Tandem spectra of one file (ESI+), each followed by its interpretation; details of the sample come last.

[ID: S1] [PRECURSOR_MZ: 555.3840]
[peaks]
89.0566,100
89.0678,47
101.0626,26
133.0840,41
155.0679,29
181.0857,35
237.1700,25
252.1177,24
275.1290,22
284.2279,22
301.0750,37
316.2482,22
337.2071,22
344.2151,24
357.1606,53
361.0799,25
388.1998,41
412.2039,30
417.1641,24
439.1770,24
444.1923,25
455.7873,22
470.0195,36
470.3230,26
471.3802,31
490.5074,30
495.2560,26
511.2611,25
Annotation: Tentative composition C31H55O8+. This scan alone may not settle the call. Some main peaks are unassigned, so the spectrum may be mixed. It comes off at 9.6 min.

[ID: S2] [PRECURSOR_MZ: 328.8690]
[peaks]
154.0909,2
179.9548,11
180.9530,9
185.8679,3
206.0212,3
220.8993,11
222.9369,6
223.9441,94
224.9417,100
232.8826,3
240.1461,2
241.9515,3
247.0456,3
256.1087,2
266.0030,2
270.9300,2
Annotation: Reads as inorganic or metal-containing ion. (p = 0.80). It comes off at 0.4 min.

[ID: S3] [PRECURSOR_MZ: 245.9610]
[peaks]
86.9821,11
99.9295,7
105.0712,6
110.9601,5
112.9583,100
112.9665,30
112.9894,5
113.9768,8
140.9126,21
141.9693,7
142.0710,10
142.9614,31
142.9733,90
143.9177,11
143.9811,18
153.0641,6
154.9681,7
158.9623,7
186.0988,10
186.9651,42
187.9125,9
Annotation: Reads as inorganic or metal-containing ion. (p = 0.65). It comes off at 0.3 min.

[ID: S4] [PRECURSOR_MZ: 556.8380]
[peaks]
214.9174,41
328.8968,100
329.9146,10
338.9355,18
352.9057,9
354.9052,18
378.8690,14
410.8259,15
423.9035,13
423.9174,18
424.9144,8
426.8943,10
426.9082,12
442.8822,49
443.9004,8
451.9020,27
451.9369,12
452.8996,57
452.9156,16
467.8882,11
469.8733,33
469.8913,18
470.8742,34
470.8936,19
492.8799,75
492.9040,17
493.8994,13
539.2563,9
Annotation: Reads as inorganic or metal-containing ion. (p = 0.65). It comes off at 0.4 min.

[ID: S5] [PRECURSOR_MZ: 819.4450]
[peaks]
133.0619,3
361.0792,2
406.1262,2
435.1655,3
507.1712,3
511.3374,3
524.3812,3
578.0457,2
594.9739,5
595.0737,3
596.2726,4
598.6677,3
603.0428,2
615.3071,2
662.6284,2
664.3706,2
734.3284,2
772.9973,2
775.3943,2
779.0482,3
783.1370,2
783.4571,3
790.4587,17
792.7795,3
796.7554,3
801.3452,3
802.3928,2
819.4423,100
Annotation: Ion formula C42H68NaO14+; adduct and structure open. Another ion of the same compound would help confirm this. It comes off at 7.4 min.

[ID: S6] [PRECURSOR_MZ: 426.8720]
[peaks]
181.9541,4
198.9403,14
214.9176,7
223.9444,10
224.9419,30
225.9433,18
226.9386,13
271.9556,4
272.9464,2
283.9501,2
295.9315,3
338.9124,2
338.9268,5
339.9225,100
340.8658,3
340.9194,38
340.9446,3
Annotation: Reads as inorganic or metal-containing ion. (p = 0.80). It comes off at 0.4 min.

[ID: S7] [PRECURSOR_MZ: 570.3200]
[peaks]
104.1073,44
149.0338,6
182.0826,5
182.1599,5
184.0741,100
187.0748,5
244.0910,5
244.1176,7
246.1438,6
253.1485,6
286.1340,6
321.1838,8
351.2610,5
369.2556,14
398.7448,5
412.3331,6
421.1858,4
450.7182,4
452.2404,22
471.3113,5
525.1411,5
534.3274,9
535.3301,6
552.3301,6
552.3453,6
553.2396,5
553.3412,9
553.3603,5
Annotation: Tentative composition C29H49NO8P+. (p = 0.59). It comes off at 5.3 min.
Annotated peaks: 104.1073 = C5H14NO+; 182.0826 = C9H12NO3+; 244.1176 = C11H18NO5+; 321.1838 = C15H30O5P+; 471.3113 = C29H43O5+ (loss of H6NO3P)

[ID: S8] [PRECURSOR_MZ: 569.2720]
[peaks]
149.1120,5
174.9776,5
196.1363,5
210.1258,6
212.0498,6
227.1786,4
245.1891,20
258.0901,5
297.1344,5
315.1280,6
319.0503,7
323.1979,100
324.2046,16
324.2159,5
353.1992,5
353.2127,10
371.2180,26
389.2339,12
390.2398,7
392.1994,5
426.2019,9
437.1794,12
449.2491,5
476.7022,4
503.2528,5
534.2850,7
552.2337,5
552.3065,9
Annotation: Tentative composition C30H42NaO9+. (p = 0.59). It comes off at 3.4 min.
Annotated peaks: 297.1344 = C15H21O6+; 353.1992 = C19H29O6+; 353.2127 = C23H29O3+; 371.2180 = C21H32NaO4+; 389.2339 = C23H33O5+

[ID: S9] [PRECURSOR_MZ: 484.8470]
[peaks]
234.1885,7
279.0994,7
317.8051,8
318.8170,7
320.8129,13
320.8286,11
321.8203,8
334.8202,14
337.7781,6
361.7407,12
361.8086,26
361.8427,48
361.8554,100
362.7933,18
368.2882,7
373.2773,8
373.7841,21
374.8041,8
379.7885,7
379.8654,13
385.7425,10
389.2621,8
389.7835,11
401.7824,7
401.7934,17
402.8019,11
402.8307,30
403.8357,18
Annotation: Reads as inorganic or metal-containing ion. (p = 0.65). It comes off at 16.6 min.

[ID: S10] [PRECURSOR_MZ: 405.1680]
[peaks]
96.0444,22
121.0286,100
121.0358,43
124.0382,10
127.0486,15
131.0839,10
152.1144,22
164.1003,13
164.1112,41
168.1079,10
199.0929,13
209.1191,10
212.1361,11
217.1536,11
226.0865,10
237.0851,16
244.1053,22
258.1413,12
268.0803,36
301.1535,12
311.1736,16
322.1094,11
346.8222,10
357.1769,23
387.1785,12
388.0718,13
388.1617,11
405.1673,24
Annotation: Tentative composition C20H25N2O7+. The call may need more than this one scan. (p = 0.50). It comes off at 3.5 min.
Annotated peaks: 96.0444 = C5H6NO+; 121.0286 = C7H5O2+; 124.0382 = C6H6NO2+; 127.0486 = C5H7N2O2+; 199.0929 = C5H15N2O6+; 226.0865 = C14H12NO2+; 237.0851 = C11H13N2O4+; 268.0803 = C12H14NO6+; 301.1535 = C17H21N2O3+; 322.1094 = C19H16NO4+ (loss of CH9NO3); 405.1673 = C20H25N2O7+ precursor

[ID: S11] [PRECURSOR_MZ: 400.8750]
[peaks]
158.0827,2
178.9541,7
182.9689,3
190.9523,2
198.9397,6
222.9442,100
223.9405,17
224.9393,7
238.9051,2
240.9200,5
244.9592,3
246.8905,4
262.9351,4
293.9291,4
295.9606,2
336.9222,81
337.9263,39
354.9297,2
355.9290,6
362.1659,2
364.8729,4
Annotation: Reads as inorganic or metal-containing ion. (p = 0.80). It comes off at 0.3 min.

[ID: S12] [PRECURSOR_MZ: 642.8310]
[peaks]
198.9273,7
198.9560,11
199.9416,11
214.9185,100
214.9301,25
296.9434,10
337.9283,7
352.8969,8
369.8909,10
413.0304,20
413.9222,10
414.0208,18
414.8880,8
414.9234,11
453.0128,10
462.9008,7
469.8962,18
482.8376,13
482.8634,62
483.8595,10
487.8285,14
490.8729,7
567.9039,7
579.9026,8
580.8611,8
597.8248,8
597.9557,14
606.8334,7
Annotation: Reads as inorganic or metal-containing ion. (p = 0.65). It comes off at 0.4 min.

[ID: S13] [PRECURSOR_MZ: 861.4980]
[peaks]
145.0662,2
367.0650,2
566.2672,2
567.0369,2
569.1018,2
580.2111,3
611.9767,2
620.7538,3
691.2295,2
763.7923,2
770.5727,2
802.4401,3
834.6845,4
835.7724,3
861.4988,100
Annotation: Tentative composition C42H78KO15+. Another ion of the same compound would help confirm this. It comes off at 9.8 min.

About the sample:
Source given for the study: cover crops
Preparation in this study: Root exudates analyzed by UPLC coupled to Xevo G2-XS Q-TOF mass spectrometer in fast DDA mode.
Material: root exudate
Title: CoverCrop RootExudates LCMS/MS DDA
